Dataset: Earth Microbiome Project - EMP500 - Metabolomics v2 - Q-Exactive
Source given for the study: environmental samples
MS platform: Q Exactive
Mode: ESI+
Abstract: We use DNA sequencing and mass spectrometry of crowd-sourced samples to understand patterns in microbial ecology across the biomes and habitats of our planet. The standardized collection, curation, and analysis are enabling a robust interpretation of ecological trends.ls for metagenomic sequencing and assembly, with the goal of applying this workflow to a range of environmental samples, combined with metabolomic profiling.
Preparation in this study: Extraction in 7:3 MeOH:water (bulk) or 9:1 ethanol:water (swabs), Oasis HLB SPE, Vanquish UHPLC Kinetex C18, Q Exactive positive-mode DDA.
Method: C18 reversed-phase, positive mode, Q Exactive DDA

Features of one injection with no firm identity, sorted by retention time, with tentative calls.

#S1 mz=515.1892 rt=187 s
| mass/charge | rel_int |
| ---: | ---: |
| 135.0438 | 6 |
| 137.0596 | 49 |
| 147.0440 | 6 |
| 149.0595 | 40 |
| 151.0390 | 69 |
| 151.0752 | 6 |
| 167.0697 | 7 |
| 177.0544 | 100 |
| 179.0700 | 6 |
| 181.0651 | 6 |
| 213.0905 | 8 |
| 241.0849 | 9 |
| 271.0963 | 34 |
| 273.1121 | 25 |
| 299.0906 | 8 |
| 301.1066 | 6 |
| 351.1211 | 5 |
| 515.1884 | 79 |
Tentatively COc1cc(C(CO)C(=O)c2ccc(OC(CO)C(O)c3ccc(O)c(OC)c3)c(OC)c2)ccc1O or a related isomer (C27H30O10, [M+H]+). (p = 0.50).
Candidates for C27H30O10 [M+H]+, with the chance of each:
- COc1cc(C(CO)C(=O)c2ccc(OC(CO)C(O)c3ccc(O)c(OC)c3)c(OC)c2)ccc1O: 0.34
- something else: 0.66
Peak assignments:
- 515.1884: C27H31O10+ precursor
- 301.1066: C17H17O5+
- 299.0906: C17H15O5+
- 273.1121: C16H17O4+
- 271.0963: C16H15O4+
- 241.0849: C15H13O3+
- 213.0905: C14H13O2+
- 181.0651: C13H9O+
- 179.0700: C10H11O3+
- 177.0544: C10H9O3+
- 167.0697: C9H11O3+
- 151.0752: C9H11O2+
- 151.0390: C8H7O3+
- 149.0595: C9H9O2+
- 147.0440: C9H7O2+
- 137.0596: C8H9O2+
- 135.0438: C8H7O2+

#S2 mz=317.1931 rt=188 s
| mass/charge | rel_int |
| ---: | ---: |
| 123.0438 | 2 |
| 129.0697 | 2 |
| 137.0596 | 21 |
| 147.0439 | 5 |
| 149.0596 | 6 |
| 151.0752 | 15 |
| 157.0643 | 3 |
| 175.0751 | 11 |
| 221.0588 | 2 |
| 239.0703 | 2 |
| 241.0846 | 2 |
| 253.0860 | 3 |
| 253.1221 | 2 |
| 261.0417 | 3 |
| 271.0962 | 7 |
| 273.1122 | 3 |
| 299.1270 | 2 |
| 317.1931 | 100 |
Ion formula probably C14H30NaO6+. This ion alone may not settle the call.

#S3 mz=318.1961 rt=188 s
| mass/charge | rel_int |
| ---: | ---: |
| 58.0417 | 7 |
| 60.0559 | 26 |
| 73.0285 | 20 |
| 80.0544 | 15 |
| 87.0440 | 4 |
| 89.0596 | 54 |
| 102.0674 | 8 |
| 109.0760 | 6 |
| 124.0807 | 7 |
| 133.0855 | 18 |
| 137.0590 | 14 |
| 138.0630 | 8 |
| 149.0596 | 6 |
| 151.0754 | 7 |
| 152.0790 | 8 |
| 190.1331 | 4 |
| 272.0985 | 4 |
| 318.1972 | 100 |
Fragments with one fitting formula: 109.0760 C6H9N2+, 89.0596 C4H9O2+, 87.0440 C4H7O2+, 73.0285 C3H5O2+. Often a marker: 89.0596 (polyethylene glycol unit); isomers are possible.

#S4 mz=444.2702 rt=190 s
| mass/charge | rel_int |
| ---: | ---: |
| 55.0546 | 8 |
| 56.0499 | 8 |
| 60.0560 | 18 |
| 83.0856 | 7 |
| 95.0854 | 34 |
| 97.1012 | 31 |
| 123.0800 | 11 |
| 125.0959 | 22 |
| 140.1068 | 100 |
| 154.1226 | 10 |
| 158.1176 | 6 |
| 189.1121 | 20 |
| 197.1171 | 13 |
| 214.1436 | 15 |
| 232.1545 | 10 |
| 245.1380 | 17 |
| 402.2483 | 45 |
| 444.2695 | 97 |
Ion formula probably C21H38N3O7+. (p = 0.69).
Peak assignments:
- 444.2695: C21H38N3O7+ precursor
- 402.2483: C20H36NO7+ loss of CH2N2
- 245.1380: C12H21O5+ loss of C9H17N3O2
- 232.1545: C11H22NO4+
- 214.1436: C11H20NO3+
- 197.1171: C11H17O3+
- 189.1121: C9H17O4+
- 158.1176: C8H16NO2+
- 154.1226: C9H16NO+
- 140.1068: C8H14NO+
- 125.0959: C8H13O+
- 123.0800: C8H11O+
- 97.1012: C7H13+
- 95.0854: C7H11+
- 83.0856: C6H11+
- 56.0499: C3H6N+
- 55.0546: C4H7+

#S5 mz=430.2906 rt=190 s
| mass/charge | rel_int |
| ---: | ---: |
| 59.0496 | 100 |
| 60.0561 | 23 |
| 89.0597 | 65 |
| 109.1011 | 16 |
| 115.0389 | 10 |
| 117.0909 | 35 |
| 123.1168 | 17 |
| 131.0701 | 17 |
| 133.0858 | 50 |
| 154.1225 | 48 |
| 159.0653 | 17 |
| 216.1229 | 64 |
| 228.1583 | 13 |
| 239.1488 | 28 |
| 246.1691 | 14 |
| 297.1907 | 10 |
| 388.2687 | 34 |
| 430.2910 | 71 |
Tentative formulas, best first: C21H40N3O6+, score 0.52. The first would be C21H39N3O6 as [M+H]+. If C21H40N3O6+: fragments: 388.2687 C20H38NO6+, 246.1691 C12H24NO4+, 239.1488 C10H23O6+, 228.1583 C12H22NO3+, 216.1229 C10H18NO4+, 159.0653 C7H11O4+, 154.1225 C9H16NO+, 131.0701 C6H11O3+, 123.1168 C9H15+, 117.0909 C6H13O2+, 115.0389 C5H7O3+, 109.1011 C8H13+, 59.0496 C3H7O+.

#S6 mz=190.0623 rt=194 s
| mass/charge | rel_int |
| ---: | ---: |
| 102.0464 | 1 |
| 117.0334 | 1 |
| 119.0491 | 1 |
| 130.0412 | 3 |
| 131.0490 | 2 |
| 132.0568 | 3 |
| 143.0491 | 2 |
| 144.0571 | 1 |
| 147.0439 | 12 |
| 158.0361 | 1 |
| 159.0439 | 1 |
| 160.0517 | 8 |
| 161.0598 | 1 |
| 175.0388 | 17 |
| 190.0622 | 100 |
Reads as calcium adduct ion (CaC5H14N2O3+). (p = 0.70)

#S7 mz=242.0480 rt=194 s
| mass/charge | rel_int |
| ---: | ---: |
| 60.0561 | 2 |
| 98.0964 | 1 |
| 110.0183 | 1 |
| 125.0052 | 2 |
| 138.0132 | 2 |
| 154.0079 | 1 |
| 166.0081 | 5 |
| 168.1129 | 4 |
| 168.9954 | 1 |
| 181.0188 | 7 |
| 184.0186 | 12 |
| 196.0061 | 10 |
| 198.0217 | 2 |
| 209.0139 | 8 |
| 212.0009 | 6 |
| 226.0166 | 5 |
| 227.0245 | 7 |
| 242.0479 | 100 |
C10H12NO4S+; most likely C10H11NO4S as [M+H]+. No structure assigned. (p = 0.75).
Peak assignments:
- 242.0479: C10H12NO4S+ precursor
- 227.0245: C9H9NO4S+•
- 226.0166: C9H8NO4S+ loss of CH4
- 212.0009: C8H6NO4S+ loss of C2H6
- 209.0139: C9H7NO3S+•
- 198.0217: C8H8NO3S+ loss of C2H4O
- 196.0061: C8H6NO3S+ loss of C2H6O
- 184.0186: C8H8O3S+•
- 181.0188: C8H7NO2S+•
- 168.9954: C7H5O3S+ loss of C3H7NO
- 166.0081: C8H6O2S+•
- 138.0132: C7H6OS+•
- 125.0052: C6H5OS+ loss of C4H7NO3

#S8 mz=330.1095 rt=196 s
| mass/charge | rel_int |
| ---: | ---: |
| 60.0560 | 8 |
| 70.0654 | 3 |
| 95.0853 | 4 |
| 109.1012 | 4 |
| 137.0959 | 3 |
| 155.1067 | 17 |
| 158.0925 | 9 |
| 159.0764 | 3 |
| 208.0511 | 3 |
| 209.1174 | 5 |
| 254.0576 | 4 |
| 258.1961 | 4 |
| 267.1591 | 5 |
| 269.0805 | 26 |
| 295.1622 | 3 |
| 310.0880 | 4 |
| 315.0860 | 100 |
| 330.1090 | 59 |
Fragments with one fitting formula: 158.0925 C6H12N3O2+, 155.1067 C9H15O2+.

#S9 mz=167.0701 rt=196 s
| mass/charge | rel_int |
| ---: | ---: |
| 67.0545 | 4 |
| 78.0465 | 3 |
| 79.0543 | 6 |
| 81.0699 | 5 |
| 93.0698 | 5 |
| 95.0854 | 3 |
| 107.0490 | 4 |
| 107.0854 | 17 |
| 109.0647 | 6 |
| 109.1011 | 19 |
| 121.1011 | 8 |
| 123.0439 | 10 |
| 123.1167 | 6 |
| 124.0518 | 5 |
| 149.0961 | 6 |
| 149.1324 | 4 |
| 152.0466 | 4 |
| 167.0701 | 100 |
Ion formula C9H11O3+; adduct and structure open. Possibly formed in the source. (p = 1.00).
Peak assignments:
- 167.0701: C9H11O3+ precursor
- 152.0466: C8H8O3+•
- 124.0518: C7H8O2+•
- 123.0439: C7H7O2+ loss of C2H4O
- 109.0647: C7H9O+ loss of C2H2O2
- 107.0490: C7H7O+ loss of C2H4O2
- 95.0854: C7H11+ loss of C2O3
- 93.0698: C7H9+ loss of C2H2O3
- 81.0699: C6H9+ loss of C3H2O3
- 79.0543: C6H7+ loss of C3H4O3
- 78.0465: C6H6+•
- 67.0545: C5H7+ loss of C4H4O3

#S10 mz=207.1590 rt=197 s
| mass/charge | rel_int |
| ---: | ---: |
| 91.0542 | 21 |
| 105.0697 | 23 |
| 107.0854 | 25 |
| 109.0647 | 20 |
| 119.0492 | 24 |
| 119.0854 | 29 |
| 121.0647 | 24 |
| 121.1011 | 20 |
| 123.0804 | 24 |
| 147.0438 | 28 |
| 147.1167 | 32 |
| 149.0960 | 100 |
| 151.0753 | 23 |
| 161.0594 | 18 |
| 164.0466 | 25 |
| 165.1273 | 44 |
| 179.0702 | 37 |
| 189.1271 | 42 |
Ion formula probably C10H23O4+.

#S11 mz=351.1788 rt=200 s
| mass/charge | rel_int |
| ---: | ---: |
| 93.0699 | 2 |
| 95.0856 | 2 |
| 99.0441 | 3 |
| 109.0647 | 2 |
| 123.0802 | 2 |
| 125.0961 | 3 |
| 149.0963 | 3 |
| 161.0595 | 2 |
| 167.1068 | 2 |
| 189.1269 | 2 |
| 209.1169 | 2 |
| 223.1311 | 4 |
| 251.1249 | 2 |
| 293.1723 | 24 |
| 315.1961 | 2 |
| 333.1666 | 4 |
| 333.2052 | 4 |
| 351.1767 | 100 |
Ion formula probably C17H28NaO6+. (p = 0.63).
Peak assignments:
- 351.1767: C17H28NaO6+ precursor
- 333.1666: C17H26NaO5+ loss of H2O
- 293.1723: C15H26NaO4+ loss of C2H2O2
- 251.1249: C12H20NaO4+ loss of C5H8O2
- 223.1311: C11H20NaO3+ loss of C6H8O3
- 209.1169: C12H17O3+ loss of C5H11NaO3
- 189.1269: C13H17O+ loss of C4H11NaO5
- 167.1068: C10H15O2+ loss of C7H13NaO4
- 161.0595: C10H9O2+ loss of C7H19NaO4
- 149.0963: C10H13O+
- 125.0961: C8H13O+
- 123.0802: C8H11O+
- 109.0647: C7H9O+
- 99.0441: C5H7O2+
- 95.0856: C7H11+
- 93.0699: C7H9+

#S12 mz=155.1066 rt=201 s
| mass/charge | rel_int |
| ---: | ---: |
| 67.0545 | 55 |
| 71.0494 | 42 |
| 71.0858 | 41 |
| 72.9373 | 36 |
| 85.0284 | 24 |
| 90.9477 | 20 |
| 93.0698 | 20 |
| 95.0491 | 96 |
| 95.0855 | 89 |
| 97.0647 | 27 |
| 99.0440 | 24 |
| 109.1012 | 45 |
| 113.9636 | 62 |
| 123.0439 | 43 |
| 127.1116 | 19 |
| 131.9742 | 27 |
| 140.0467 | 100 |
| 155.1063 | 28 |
C9H15O2+; most likely C9H14O2 as [M+H]+. No structure assigned. (p = 0.80).
Peak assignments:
- 155.1063: C9H15O2+ precursor
- 127.1116: C8H15O+ loss of CO
- 109.1012: C8H13+ loss of CH2O2
- 99.0440: C5H7O2+ loss of C4H8
- 97.0647: C6H9O+ loss of C3H6O
- 95.0855: C7H11+ loss of C2H4O2
- 95.0491: C6H7O+ loss of C3H8O
- 93.0698: C7H9+ loss of C2H6O2
- 85.0284: C4H5O2+ loss of C5H10
- 71.0858: C5H11+ loss of C4H4O2
- 71.0494: C4H7O+ loss of C5H8O
- 67.0545: C5H7+ loss of C4H8O2

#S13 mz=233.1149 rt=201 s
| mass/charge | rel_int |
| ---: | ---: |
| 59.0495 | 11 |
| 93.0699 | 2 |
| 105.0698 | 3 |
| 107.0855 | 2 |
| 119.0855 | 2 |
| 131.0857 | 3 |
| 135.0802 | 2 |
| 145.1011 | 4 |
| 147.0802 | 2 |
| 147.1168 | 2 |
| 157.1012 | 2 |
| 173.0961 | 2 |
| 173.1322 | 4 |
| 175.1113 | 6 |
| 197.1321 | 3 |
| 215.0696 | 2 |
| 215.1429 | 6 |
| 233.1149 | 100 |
C12H18NaO3+; most likely C12H18O3 as [M+Na]+. No structure assigned. (p = 0.78).
Peak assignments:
- 233.1149: C12H18NaO3+ precursor
- 175.1113: C12H15O+ loss of H3NaO2
- 173.0961: C12H13O+ loss of H5NaO2
- 157.1012: C12H13+ loss of H5NaO3
- 147.1168: C11H15+ loss of CH3NaO3
- 147.0802: C10H11O+ loss of C2H7NaO2
- 145.1011: C11H13+ loss of CH5NaO3
- 135.0802: C9H11O+ loss of C3H7NaO2
- 131.0857: C10H11+ loss of C2H7NaO3
- 119.0855: C9H11+ loss of C3H7NaO3
- 107.0855: C8H11+ loss of C4H7NaO3
- 105.0698: C8H9+ loss of C4H9NaO3
- 93.0699: C7H9+ loss of C5H9NaO3
- 59.0495: C3H7O+ loss of C9H11NaO2

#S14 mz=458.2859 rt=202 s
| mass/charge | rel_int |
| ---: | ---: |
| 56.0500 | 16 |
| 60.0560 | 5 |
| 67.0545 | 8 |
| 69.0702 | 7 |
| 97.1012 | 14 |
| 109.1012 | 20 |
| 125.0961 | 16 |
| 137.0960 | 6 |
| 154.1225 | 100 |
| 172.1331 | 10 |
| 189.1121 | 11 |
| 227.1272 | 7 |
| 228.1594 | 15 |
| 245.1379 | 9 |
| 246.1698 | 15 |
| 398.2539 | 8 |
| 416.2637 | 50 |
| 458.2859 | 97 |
C22H40N3O7+; most likely C22H39N3O7 as [M+H]+. No structure assigned. (p = 0.77).
Peak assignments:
- 458.2859: C22H40N3O7+ precursor
- 416.2637: C21H38NO7+ loss of CH2N2
- 398.2539: C21H36NO6+ loss of CH4N2O
- 246.1698: C12H24NO4+
- 245.1379: C12H21O5+
- 228.1594: C12H22NO3+
- 227.1272: C12H19O4+
- 189.1121: C9H17O4+
- 172.1331: C9H18NO2+
- 154.1225: C9H16NO+
- 137.0960: C9H13O+
- 125.0961: C8H13O+
- 109.1012: C8H13+
- 97.1012: C7H13+
- 69.0702: C5H9+
- 67.0545: C5H7+
- 56.0500: C3H6N+

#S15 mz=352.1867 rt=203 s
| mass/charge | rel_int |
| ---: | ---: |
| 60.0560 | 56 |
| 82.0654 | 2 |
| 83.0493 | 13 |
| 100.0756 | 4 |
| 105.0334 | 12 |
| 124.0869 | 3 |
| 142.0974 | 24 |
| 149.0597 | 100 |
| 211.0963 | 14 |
Ion formula probably C17H26N3O5+. Class: Benzene and substituted derivatives. (p = 0.83).
Peak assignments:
- 211.0963: C11H15O4+ loss of C6H11N3O
- 149.0597: C9H9O2+
- 142.0974: C6H12N3O+
- 105.0334: C7H5O+
- 100.0756: C5H10NO+
- 83.0493: C5H7O+
